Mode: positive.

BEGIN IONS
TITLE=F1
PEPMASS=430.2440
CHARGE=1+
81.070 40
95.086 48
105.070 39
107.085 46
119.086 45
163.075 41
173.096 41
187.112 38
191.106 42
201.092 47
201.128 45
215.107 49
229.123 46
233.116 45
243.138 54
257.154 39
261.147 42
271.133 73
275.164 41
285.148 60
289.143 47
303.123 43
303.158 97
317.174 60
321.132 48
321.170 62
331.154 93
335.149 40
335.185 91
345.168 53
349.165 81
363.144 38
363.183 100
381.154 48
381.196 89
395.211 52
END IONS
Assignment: Ion C21H36NO8+, likely [M+NH4]+ of C21H32O8; structure open. Estimated probability 0.94. tR 9.0 min.
Peak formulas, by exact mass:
  349.165: C19H25O6+ loss of C2H11NO2
  335.185: C19H27O5+ loss of C2H9NO3
  335.149: C18H23O6+ loss of C3H13NO2
  331.154: C19H23O5+ loss of C2H13NO3
  321.170: C18H25O5+
  317.174: C19H25O4+
  303.158: C18H23O4+
  285.148: C18H21O3+
  229.123: C15H17O2+
  215.107: C14H15O2+
  201.128: C14H17O+
  201.092: C13H13O2+
  191.106: C12H15O2+
  187.112: C13H15O+
  173.096: C12H13O+
  163.075: C10H11O2+
  119.086: C9H11+
  107.085: C8H11+
  105.070: C8H9+
  95.086: C7H11+
  81.070: C6H9+

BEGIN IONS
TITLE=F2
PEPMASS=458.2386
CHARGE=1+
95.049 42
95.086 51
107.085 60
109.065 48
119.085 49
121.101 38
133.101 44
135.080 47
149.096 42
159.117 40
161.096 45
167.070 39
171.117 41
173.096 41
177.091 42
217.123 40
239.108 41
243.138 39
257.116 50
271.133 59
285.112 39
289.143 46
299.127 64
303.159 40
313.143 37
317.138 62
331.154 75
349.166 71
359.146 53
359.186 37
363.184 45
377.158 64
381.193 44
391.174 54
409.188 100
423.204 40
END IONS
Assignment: Ion C22H36NO9+, likely [M+NH4]+ of C22H32O9; structure open. Estimated probability 0.92. tR 9.1 min.
Peak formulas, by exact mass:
  391.174: C21H27O7+ loss of CH9NO2
  377.158: C20H25O7+ loss of C2H11NO2
  359.186: C21H27O5+ loss of CH9NO4
  349.166: C19H25O6+
  331.154: C19H23O5+
  313.143: C19H21O4+
  243.138: C16H19O2+
  239.108: C16H15O2+
  217.123: C14H17O2+
  177.091: C11H13O2+
  173.096: C12H13O+
  171.117: C13H15+
  167.070: C9H11O3+
  161.096: C11H13O+
  159.117: C12H15+
  149.096: C10H13O+
  135.080: C9H11O+
  133.101: C10H13+
  121.101: C9H13+
  119.085: C9H11+
  109.065: C7H9O+
  107.085: C8H11+
  95.086: C7H11+
  95.049: C6H7O+

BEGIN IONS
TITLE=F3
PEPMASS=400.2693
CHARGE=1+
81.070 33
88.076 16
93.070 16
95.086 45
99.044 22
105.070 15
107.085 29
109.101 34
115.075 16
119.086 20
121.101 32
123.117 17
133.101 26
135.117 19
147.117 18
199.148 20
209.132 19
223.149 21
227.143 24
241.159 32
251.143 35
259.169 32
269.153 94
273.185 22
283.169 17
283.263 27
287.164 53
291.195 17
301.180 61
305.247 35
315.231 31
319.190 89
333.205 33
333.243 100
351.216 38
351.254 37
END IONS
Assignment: Ion C21H38NO6+, likely [M+NH4]+ of C21H34O6; structure open. Estimated probability 0.95. tR 10.5 min.
Peak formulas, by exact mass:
  351.216: C20H31O5+ loss of CH7NO
  333.205: C20H29O4+ loss of CH9NO2
  319.190: C19H27O4+ loss of C2H11NO2
  305.247: C20H33O2+ loss of CH5NO4
  301.180: C19H25O3+ loss of C2H13NO3
  291.195: C18H27O3+
  287.164: C18H23O3+
  283.263: C18H35O2+
  283.169: C19H23O2+
  273.185: C18H25O2+
  269.153: C18H21O2+
  209.132: C16H17+
  199.148: C15H19+
  147.117: C11H15+
  135.117: C10H15+
  133.101: C10H13+
  123.117: C9H15+
  121.101: C9H13+
  119.086: C9H11+
  115.075: C6H11O2+
  109.101: C8H13+
  107.085: C8H11+
  105.070: C8H9+
  99.044: C5H7O2+
  95.086: C7H11+
  93.070: C7H9+
  81.070: C6H9+

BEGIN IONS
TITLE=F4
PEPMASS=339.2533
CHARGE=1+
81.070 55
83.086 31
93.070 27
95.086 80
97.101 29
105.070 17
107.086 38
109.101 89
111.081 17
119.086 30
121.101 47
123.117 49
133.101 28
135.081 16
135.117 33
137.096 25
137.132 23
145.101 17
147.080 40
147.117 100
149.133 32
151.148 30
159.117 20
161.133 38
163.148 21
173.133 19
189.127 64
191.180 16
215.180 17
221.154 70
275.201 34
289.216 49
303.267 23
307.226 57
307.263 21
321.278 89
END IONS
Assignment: Ion C20H35O4+, likely [M+H]+ of C20H34O4; structure open. Estimated probability 0.83. tR 10.8 min.
Structure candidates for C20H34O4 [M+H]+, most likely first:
  dimethyl octadeca-6,9-dienedioate, COC(=O)CCCCC=CCC=CCCCCCCCC(=O)OC (16%)
  not listed (84%)
Peak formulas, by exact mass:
  307.226: C19H31O3+ loss of CH4O
  289.216: C19H29O2+ loss of CH6O2
  275.201: C18H27O2+ loss of C2H8O2
  221.154: C14H21O2+
  191.180: C14H23+
  173.133: C13H17+
  163.148: C12H19+
  161.133: C12H17+
  159.117: C12H15+
  151.148: C11H19+
  149.133: C11H17+
  147.117: C11H15+
  147.080: C10H11O+
  145.101: C11H13+
  137.132: C10H17+
  137.096: C9H13O+
  135.117: C10H15+
  135.081: C9H11O+
  133.101: C10H13+
  123.117: C9H15+
  121.101: C9H13+
  119.086: C9H11+
  111.081: C7H11O+
  109.101: C8H13+
  107.086: C8H11+
  105.070: C8H9+
  97.101: C7H13+
  95.086: C7H11+
  93.070: C7H9+
  83.086: C6H11+
  81.070: C6H9+

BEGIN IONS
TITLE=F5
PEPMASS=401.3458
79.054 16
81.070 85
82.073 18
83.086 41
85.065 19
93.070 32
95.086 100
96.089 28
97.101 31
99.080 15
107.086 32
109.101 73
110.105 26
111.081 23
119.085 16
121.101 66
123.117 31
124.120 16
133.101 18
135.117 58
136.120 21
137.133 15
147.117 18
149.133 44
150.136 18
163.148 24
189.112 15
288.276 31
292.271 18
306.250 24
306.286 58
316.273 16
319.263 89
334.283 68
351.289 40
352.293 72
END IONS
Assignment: Ion C23H46NO4+, likely [M+NH4]+ of C23H42O4; structure open. What was isolated is the M+1 isotope of that ion. Estimated probability 0.93. tR 11.0 min.

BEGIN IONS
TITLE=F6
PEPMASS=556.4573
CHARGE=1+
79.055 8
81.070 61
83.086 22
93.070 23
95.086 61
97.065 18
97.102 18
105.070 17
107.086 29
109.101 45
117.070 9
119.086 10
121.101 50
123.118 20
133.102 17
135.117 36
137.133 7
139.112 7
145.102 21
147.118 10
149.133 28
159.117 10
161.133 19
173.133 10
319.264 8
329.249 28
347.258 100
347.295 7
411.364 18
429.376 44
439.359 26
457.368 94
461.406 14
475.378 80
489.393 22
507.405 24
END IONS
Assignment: Ion C32H62NO6+, likely [M+NH4]+ of C32H58O6; structure open. Estimated probability 0.97. tR 11.5 min.
Peak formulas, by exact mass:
  507.405: C31H55O5+ loss of CH7NO
  489.393: C31H53O4+ loss of CH9NO2
  475.378: C30H51O4+ loss of C2H11NO2
  457.368: C30H49O3+ loss of C2H13NO3
  439.359: C30H47O2+
  173.133: C13H17+
  161.133: C12H17+
  159.117: C12H15+
  149.133: C11H17+
  147.118: C11H15+
  145.102: C11H13+
  139.112: C9H15O+
  137.133: C10H17+
  135.117: C10H15+
  133.102: C10H13+
  123.118: C9H15+
  121.101: C9H13+
  119.086: C9H11+
  117.070: C9H9+
  109.101: C8H13+
  107.086: C8H11+
  105.070: C8H9+
  97.102: C7H13+
  97.065: C6H9O+
  95.086: C7H11+
  93.070: C7H9+
  83.086: C6H11+
  81.070: C6H9+
  79.055: C6H7+

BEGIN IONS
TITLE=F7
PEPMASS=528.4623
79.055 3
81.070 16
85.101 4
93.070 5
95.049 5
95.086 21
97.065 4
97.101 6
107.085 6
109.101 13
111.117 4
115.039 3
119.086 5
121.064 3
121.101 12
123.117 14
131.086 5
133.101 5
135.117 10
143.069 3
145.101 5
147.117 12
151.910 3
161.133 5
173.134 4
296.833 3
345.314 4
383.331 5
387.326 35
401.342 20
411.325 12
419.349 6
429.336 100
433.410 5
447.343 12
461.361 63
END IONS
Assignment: Fragments with one fitting formula: 161.133 C12H17+, 147.117 C11H15+, 135.117 C10H15+, 123.117 C9H15+, 121.101 C9H13+, 109.101 C8H13+, 107.085 C8H11+, 97.101 C7H13+, 95.086 C7H11+, 95.049 C6H7O+, 81.070 C6H9+. tR 12.0 min.

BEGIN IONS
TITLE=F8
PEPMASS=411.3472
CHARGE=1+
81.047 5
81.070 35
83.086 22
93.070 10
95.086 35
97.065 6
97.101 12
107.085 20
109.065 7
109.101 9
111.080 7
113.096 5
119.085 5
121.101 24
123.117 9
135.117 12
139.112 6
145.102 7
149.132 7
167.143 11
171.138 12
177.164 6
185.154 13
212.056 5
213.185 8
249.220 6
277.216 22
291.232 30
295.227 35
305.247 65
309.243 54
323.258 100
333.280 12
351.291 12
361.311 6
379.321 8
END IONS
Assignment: Tentative composition C25H47O4+. Estimated probability 0.56. tR 12.6 min.
Peak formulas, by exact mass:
  379.321: C24H43O3+ loss of CH4O
  361.311: C24H41O2+ loss of CH6O2
  333.280: C22H37O2+ loss of C3H10O2
  323.258: C20H35O3+ loss of C5H12O
  309.243: C19H33O3+
  295.227: C18H31O3+
  213.185: C13H25O2+
  185.154: C11H21O2+
  177.164: C13H21+
  171.138: C10H19O2+
  167.143: C11H19O+
  149.132: C11H17+
  145.102: C11H13+
  139.112: C9H15O+
  135.117: C10H15+
  123.117: C9H15+
  121.101: C9H13+
  119.085: C9H11+
  113.096: C7H13O+
  111.080: C7H11O+
  109.101: C8H13+
  109.065: C7H9O+
  107.085: C8H11+
  97.101: C7H13+
  97.065: C6H9O+
  95.086: C7H11+
  93.070: C7H9+
  83.086: C6H11+
  81.070: C6H9+

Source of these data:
Source given for the study: environmental samples
MS platform: Q Exactive
Extract: solid phase extraction (PPL), methanol
Material: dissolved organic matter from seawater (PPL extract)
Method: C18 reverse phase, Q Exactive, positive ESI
Data set: Lab ETNP 2017 and 2018
Accession: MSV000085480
